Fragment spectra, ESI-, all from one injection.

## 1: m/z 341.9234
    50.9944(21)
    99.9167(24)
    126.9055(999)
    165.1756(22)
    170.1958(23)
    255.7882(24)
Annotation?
Reads as inorganic or metal-containing ion. Retention time: 8.4 min. Energy setting: 37.

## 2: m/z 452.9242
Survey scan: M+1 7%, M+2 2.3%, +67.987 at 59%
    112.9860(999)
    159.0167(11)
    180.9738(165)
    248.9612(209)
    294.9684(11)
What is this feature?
Reads as inorganic or metal-containing ion. Retention time: 8.4 min. Energy setting: 37.

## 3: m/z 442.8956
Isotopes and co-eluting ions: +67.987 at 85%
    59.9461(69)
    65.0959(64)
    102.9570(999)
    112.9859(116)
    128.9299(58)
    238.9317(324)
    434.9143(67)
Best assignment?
Reads as inorganic or metal-containing ion. Retention time: 8.4 min. Energy setting: 37.

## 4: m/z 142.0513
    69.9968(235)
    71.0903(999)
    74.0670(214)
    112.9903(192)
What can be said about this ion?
Tentative composition C6H8NO3-. Some main peaks are unassigned, so the spectrum may be mixed. Retention time: 8.4 min. Energy setting: 37.

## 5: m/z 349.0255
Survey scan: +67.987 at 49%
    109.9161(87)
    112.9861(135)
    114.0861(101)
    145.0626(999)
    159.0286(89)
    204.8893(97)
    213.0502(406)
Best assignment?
Ranked ion formulas (unconfirmed): C13H9N4O6S- (score 0.17, explains 60%). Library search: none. Retention time: 8.4 min. Energy setting: 37.

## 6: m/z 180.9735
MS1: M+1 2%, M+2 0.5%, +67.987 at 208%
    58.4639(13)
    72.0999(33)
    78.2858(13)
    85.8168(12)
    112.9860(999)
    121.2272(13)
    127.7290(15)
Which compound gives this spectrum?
Probably not a sample metabolite as such: salt cluster ion, C3H3O6Na2-. This scan alone may not settle the call. Retention time: 8.4 min. Energy setting: 37.

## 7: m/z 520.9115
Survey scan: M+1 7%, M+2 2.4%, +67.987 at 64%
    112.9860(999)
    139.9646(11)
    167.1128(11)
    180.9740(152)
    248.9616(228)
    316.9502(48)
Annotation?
Reads as inorganic or metal-containing ion. Retention time: 8.4 min. Energy setting: 37.

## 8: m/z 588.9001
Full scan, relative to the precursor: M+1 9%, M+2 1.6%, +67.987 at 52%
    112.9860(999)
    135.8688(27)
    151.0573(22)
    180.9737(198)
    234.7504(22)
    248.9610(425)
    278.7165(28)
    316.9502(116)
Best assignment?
Reads as inorganic or metal-containing ion. Retention time: 8.5 min. Energy setting: 37.

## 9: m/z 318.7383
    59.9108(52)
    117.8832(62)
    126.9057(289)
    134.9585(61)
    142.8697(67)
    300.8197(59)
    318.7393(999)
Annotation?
Reads as inorganic or metal-containing ion. Retention time: 8.5 min. Energy setting: 37.

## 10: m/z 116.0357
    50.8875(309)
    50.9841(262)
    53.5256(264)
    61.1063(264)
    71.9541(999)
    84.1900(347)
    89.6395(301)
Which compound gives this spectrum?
Tentative composition C4H6NO3-. This scan alone may not settle the call. Some main peaks are unassigned, so the spectrum may be mixed. Retention time: 8.5 min. Energy setting: 37.

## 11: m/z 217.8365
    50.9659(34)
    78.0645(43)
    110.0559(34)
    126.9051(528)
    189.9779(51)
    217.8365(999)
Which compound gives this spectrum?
Reads as inorganic or metal-containing ion. Retention time: 8.5 min. Energy setting: 37.

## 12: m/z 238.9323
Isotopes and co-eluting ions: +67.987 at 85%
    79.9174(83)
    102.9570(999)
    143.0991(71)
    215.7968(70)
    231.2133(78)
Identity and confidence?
Reads as inorganic or metal-containing ion. Retention time: 8.6 min. Energy setting: 37.

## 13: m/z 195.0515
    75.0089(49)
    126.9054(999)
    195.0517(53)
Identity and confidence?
Composition C6H11O7-; not identified further. Some main peaks are unassigned, so the spectrum may be mixed. The spectrum may be mixed. Retention time: 8.6 min. Energy setting: 37.

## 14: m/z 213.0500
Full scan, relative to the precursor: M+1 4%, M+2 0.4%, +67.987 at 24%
    84.0455(25)
    101.0723(18)
    109.0409(31)
    125.0361(12)
    127.0517(143) [C5H7N2O2- (piece *C(=O)C(N)CCC(N)=O)]
    128.0353(52) [C5H6NO3- loss of CH4NNaO2]
    145.0623(999) [C5H9N2O3- loss of CHNaO2]
What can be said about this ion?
[M-H+HCOONa]- of C5H10N2O3, probably Glutamine, NC(=O)CCC(N)C(=O)O. Class: Carboxylic acids and derivatives. This ion alone may not settle the call. Retention time: 8.6 min. Energy setting: 37.

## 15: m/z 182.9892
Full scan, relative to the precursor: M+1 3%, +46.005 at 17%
    68.9959(749) [CF3- loss of C2HF3O2]
    75.4740(13)
    77.4671(15)
    112.9861(999) [C2F3O2- loss of CHF3]
Which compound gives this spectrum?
Composition C3HF6O2-; not identified further. Class: Organooxygen compounds. This scan alone may not settle the call. Retention time: 8.6 min. Energy setting: 37.

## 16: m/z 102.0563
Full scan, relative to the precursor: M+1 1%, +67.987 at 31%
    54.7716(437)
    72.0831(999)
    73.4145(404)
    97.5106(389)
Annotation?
Composition C4H8NO2-; not identified further. This scan alone may not settle the call. Some main peaks are unassigned, so the spectrum may be mixed. Retention time: 8.6 min. Energy setting: 37.

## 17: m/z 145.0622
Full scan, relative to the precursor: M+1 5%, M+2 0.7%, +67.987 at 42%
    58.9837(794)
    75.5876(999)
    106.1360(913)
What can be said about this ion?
Composition C5H9N2O3-; not identified further. This scan alone may not settle the call. Some main peaks are unassigned, so the spectrum may be mixed. Retention time: 8.6 min. Energy setting: 37.

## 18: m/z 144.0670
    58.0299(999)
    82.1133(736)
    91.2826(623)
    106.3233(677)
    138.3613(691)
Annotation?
Composition C6H10NO3-; not identified further. This scan alone may not settle the call. Some main peaks are unassigned, so the spectrum may be mixed. Retention time: 8.6 min. Energy setting: 37.

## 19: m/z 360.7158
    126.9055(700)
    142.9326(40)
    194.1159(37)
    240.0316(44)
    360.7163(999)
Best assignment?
Reads as inorganic or metal-containing ion. Retention time: 8.6 min. Energy setting: 37.

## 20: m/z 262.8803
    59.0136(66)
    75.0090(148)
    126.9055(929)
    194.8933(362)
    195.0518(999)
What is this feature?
Reads as inorganic or metal-containing ion. This scan alone may not settle the call. The spectrum may be mixed. Retention time: 8.6 min. Energy setting: 37.

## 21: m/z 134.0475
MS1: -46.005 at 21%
    55.3246(46)
    62.1851(43)
    72.6019(100)
    79.6777(65)
    107.0365(319) [C4H3N4- loss of HCN]
    134.0480(999) [precursor]
What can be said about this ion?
Composition C5H4N5-; not identified further. This scan alone may not settle the call. Retention time: 8.6 min. Energy setting: 37.

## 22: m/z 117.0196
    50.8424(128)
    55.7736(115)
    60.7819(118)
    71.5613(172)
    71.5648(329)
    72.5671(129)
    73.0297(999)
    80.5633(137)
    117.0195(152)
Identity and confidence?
Composition C4H5O4-; not identified further. This scan alone may not settle the call. The spectrum may be mixed. Retention time: 8.6 min. Energy setting: 37.

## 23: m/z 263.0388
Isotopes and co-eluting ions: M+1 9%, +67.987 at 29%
    59.0138(42) [C2H3O2-]
    75.0088(191) [C2H3O3- loss of C5H9NaO6]
    118.8827(43)
    126.9052(912)
    131.8416(53)
    175.2085(44)
    177.0407(52) [C6H9O6- loss of CH3NaO3]
    194.8931(94)
    195.0517(999) [C6H11O7- loss of CHNaO2]
    205.9263(43)
Annotation?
Tentatively Gluconic acid, O=C(O)C(O)C(O)C(O)C(O)CO or a related isomer (C6H12O7, [M-H+HCOONa]-). This ion alone may not settle the call. Retention time: 8.6 min. Energy setting: 37.

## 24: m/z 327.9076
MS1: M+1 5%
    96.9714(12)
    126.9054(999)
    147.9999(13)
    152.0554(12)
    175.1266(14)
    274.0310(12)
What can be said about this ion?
Reads as inorganic or metal-containing ion. Retention time: 8.7 min. Energy setting: 37.

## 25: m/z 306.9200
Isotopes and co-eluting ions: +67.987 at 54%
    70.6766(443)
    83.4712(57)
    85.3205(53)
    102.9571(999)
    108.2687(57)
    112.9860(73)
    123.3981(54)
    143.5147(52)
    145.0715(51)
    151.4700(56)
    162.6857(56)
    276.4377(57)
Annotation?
Probably not a sample metabolite as such: salt cluster ion, C4H4O8ClNa4-. This scan alone may not settle the call. Retention time: 8.7 min. Energy setting: 37.

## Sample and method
Organism: Mus musculus
Acquired on: Thermo Q Exactive Plus Orbitrap
Material: primary hepatocytes
Time: 60 min after glutamine
Treatment: 5 mM glutamine resupply after glutamine-free medium
Genotype: wild type
Sample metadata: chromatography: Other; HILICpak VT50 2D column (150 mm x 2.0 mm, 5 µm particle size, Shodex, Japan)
Dataset: GLS2KO vs WT mouse hepatocytes
